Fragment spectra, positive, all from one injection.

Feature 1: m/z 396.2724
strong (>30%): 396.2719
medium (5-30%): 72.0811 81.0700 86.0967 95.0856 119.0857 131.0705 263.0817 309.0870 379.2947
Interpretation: Ion C20H39NNaO5+, likely [M+Na]+ of C20H39NO5; structure open. Another ion of the same compound would help confirm this. Estimated probability 0.87. RT 208 s.
Peak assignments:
- 396.2719 precursor
- 131.0705 C6H11O3+
- 119.0857 C9H11+
- 95.0856 C7H11+
- 86.0967 C5H12N+
- 81.0700 C6H9+
- 72.0811 C4H10N+

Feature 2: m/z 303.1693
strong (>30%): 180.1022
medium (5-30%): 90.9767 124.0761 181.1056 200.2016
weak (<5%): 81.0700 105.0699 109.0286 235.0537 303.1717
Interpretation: Ion formula probably C17H23N2O3+. Estimated probability 0.53. RT 209 s.
Peak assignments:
- 303.1717 precursor
- 180.1022 C10H14NO2+ loss of C7H9NO
- 124.0761 C7H10NO+ loss of C10H13NO2

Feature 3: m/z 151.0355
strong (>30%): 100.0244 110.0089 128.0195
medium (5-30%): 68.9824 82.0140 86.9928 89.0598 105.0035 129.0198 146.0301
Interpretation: Probably not a sample metabolite as such: magnesium adduct ion, MgC5H7N2O2+. Estimated probability 0.79. RT 207 s.

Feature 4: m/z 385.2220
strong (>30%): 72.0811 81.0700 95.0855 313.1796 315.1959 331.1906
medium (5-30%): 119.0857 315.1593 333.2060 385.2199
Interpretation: Mass differences fit 3 H2O to 331.1906. By mass alone: 119.0857 C9H11+, 95.0855 C7H11+, 81.0700 C6H9+, 72.0811 C4H10N+. RT 212 s.

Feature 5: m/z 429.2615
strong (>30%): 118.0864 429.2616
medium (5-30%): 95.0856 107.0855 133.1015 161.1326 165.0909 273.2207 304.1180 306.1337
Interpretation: Ion formula probably C24H38NaO5+. A better scan would help confirm this. RT 213 s.

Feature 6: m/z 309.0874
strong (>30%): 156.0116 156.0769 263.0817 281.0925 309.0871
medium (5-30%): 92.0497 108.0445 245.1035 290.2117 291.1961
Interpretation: [M+H]+ of C17H12N2O4, probably Flazin, O=C(O)c1cc2c([nH]c3ccccc32)c(-c2ccc(CO)o2)n1. A better scan would help confirm this. Estimated probability 0.75. RT 210 s.
Chance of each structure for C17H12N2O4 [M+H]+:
- Flazin, O=C(O)c1cc2c([nH]c3ccccc32)c(-c2ccc(CO)o2)n1 (0.75)
- not listed (0.25)
Peak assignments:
- 309.0871 precursor
- 281.0925 C16H13N2O3+ loss of CO
- 263.0817 C16H11N2O2+ loss of CH2O2
- 108.0445 C6H6NO+
- 92.0497 C6H6N+

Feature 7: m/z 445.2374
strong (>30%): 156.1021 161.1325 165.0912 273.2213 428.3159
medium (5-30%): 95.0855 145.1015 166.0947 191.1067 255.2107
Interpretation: By mass alone: 161.1325 C12H17+, 156.1021 C8H14NO2+, 145.1015 C11H13+, 95.0855 C7H11+. RT 213 s.

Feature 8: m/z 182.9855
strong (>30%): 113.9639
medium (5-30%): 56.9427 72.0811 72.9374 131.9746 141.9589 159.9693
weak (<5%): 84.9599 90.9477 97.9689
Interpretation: Likely inorganic or metal-containing ion. Estimated probability 0.80. RT 207 s.

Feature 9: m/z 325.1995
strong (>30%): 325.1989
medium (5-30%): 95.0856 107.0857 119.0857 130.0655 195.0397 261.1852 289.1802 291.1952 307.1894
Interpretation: Mass differences fit H2O to 307.1894. By mass alone: 130.0655 C9H8N+, 119.0857 C9H11+, 107.0857 C8H11+, 95.0856 C7H11+. Often a marker: 130.0655 (indole methylene); isomers are possible. RT 207 s.

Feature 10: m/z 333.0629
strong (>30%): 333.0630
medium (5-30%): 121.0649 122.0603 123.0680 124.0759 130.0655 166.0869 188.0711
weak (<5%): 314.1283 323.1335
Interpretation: [M+Na]+ of C12H14N4O4S, probably Sulfadimethoxine, COc1cc(NS(=O)(=O)c2ccc(N)cc2)nc(OC)n1. Another ion of the same compound would help confirm this. Estimated probability 0.74. RT 206 s.
Peak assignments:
- 333.0630 precursor
- 188.0711 C11H10NO2+ loss of CH4N3NaO2S
- 166.0869 C9H12NO2+ loss of C3H2N3NaO2S
- 130.0655 C9H8N+
- 124.0759 C7H10NO+
- 123.0680 C7H9NO+•
- 122.0603 C7H8NO+
- 121.0649 C8H9O+

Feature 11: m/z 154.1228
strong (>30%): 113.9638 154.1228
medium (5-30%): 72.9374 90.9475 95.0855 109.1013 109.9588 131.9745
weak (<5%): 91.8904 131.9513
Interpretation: Likely inorganic or metal-containing ion. Estimated probability 0.80. RT 204 s.

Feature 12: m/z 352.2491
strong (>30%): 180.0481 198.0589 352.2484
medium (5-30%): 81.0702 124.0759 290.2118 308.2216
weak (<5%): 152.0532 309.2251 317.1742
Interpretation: Ion formula probably C20H34NO4+. A better scan would help confirm this. RT 209 s.

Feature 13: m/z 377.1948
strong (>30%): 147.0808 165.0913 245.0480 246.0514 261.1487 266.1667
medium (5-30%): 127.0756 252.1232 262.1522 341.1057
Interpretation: Ion formula probably C21H29O6+. The call may need more than this one scan. RT 203 s.

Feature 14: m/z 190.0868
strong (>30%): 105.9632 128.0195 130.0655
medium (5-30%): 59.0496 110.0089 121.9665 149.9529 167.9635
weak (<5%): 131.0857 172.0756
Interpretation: Ion formula probably C11H12NO2+. The call may need more than this one scan. Much of the strong signal is not assigned to this ion. RT 211 s.

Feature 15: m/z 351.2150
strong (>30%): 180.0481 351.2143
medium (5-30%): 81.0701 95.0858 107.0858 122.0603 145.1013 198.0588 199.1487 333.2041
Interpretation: Ion formula probably C18H32NaO5+. The call may need more than this one scan. Estimated probability 0.71. RT 211 s.
Peak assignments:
- 351.2143 precursor
- 333.2041 C18H30NaO4+ loss of H2O
- 199.1487 C15H19+ loss of C3H13NaO5
- 145.1013 C11H13+
- 107.0858 C8H11+
- 95.0858 C7H11+
- 81.0701 C6H9+

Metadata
Source: Homo sapiens
Acquired on: Q Exactive
Preparation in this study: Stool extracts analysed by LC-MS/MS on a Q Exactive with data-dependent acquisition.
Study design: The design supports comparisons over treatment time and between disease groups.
Sample: clinical group: Crohn's disease; material: feces; time: week 2
Title: Untargeted Metabolomics Samples UCSD
